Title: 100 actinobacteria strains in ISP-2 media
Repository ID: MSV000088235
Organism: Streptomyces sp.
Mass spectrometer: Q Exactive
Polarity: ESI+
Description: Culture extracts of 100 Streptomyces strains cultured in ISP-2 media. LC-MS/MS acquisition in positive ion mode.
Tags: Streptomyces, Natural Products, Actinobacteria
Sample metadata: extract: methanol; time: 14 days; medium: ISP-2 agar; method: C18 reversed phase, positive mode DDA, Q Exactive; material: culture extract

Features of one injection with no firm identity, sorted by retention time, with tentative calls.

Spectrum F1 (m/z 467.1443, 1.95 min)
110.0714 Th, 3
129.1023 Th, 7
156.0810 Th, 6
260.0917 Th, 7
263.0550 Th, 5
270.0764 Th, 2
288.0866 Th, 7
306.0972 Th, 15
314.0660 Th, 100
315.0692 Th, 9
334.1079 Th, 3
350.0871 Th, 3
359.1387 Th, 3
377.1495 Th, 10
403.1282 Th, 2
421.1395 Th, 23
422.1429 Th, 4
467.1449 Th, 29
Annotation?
Neutral losses: CH2O2 to 421.1395. Formula candidates: C24H23N2O8+ (91% of fragment height); C16H27N4O10S+ (97% of fragment height). If C24H23N2O8+: fragment formulas: 421.1395 C23H21N2O6+, 377.1495 C22H21N2O4+, 314.0660 C16H12NO6+, 306.0972 C15H16NO6+, 288.0866 C15H14NO5+, 263.0550 C13H11O6+, 260.0917 C14H14NO4+, 156.0810 C11H10N+, 129.1023 C6H13N2O+. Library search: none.

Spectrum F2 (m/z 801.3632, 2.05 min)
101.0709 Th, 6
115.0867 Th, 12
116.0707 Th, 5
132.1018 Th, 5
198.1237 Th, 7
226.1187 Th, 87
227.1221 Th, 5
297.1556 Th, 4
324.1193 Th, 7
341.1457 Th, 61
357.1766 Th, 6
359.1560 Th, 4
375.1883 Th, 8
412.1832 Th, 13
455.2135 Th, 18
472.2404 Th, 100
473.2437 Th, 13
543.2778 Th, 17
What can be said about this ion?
Small ions: 115.0867 C5H11N2O+, 101.0709 C4H9N2O+. Formula: undetermined. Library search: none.

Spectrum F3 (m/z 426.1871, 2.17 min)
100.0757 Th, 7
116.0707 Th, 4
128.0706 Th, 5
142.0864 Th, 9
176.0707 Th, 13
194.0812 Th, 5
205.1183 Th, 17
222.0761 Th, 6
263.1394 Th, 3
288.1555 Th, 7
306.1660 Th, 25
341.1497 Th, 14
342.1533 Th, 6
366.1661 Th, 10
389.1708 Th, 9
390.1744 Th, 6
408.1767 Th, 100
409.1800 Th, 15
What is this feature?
Neutral losses: H2O to 408.1767. Formula candidates: C19H28N3O8+ (85% of fragment height); C17H33NO9P+ (80% of fragment height). Top candidate: [M+H]+ of C19H27N3O8. If C19H28N3O8+: fragment formulas: 408.1767 C19H26N3O7+, 366.1661 C17H24N3O6+, 306.1660 C12H24N3O6+, 288.1555 C12H22N3O5+, 222.0761 C11H12NO4+, 205.1183 C8H17N2O4+, 194.0812 C10H12NO3+, 176.0707 C10H10NO2+, 142.0864 C7H12NO2+, 128.0706 C6H10NO2+, 100.0757 C5H10NO+. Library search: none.

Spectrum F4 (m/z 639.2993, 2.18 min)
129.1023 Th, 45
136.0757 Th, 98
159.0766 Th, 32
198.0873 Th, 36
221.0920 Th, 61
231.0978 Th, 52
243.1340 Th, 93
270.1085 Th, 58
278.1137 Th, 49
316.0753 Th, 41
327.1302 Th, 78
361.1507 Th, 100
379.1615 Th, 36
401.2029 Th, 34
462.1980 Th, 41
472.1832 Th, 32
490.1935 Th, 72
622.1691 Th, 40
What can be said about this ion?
Small ions: 159.0766 C6H11N2O3+, 136.0757 C8H10NO+, 129.1023 C6H13N2O+. Possible markers: 136.0757 (tyrosine immonium). Formula: undetermined. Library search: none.

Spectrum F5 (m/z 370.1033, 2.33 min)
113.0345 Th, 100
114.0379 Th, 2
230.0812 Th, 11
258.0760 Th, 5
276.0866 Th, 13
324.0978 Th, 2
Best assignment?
Formula candidates: C18H16N3O6+ (89% of fragment height); C16H18F2N3O3S+ (95% of fragment height). Top candidate: [M+H]+ of C18H15N3O6. If C18H16N3O6+: peaks explained: 276.0866 C14H14NO5+, 258.0760 C14H12NO4+, 230.0812 C13H12NO3+, 113.0345 C4H5N2O2+. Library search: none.

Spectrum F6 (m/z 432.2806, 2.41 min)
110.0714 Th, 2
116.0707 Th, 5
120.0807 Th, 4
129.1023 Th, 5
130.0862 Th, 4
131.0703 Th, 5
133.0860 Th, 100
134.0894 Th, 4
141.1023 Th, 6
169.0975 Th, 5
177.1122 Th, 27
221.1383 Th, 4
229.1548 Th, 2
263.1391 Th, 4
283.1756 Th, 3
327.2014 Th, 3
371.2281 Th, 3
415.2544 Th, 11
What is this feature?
[M+NH4]+ of C18H38O10, probably Nonaethylene glycol, OCCOCCOCCOCCOCCOCCOCCOCCOCCO. Likely class: Organooxygen compounds.
Fragment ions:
- 131.0703 C6H11O3+
- 133.0860 C6H13O3+ (piece *CCOCCOCCO)
- 177.1122 C8H17O4+ (piece *CCOCCOCCOCCO)
- 415.2544 C18H39O10+ (loss of NH3)
Possible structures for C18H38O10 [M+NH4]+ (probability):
- Nonaethylene glycol, OCCOCCOCCOCCOCCOCCOCCOCCOCCO 89%
- other 11%

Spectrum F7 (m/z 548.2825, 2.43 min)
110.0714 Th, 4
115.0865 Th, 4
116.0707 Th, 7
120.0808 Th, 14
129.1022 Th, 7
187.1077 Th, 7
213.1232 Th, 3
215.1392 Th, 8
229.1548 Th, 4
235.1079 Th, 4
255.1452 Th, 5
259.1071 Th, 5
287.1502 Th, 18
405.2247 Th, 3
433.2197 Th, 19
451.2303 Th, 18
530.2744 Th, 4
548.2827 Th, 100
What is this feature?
Small ions: 120.0808 C8H10N+, 116.0707 C5H10NO2+, 115.0865 C5H11N2O+. Possible markers: 120.0808 (phenylalanine immonium). Formula candidates: C24H42N3O11+ (96% of fragment height); C25H38N7O7+ (100% of fragment height). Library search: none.

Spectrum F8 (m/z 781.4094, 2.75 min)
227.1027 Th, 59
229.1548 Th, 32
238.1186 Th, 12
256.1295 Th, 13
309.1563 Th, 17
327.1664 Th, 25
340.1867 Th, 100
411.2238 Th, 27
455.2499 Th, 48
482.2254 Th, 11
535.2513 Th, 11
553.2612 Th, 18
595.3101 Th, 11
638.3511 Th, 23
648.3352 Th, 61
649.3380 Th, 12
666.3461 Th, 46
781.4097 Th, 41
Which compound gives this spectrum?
Formula: undetermined. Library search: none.
